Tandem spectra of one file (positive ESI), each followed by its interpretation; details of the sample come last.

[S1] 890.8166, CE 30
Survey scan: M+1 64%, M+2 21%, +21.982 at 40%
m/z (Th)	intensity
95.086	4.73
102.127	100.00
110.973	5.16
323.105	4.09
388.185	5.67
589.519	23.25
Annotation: Best ion formula, uncertain: C56H108NO6+. It comes off at 20.7 min.
Peak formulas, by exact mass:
95.086 C7H11+
589.519 C38H69O4+

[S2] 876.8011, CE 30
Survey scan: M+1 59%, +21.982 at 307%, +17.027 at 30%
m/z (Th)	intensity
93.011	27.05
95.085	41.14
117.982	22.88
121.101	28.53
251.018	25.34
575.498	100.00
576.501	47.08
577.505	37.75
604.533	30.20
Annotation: Best ion formula, uncertain: C55H106NO6+. A better scan would help confirm this. It comes off at 20.7 min.

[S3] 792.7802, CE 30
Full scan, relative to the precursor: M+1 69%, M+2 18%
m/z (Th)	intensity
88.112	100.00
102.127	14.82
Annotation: Best ion formula, uncertain: C51H102NO4+. A better scan would help confirm this. It comes off at 20.7 min.

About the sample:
Instrument: Thermo Orbitrap ID-X Tribrid
Study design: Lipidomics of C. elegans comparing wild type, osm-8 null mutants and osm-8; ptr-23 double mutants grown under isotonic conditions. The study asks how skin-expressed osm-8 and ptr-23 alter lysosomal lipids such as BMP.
Method: positive mode lipidomics, C18
Run type: pooled QC
This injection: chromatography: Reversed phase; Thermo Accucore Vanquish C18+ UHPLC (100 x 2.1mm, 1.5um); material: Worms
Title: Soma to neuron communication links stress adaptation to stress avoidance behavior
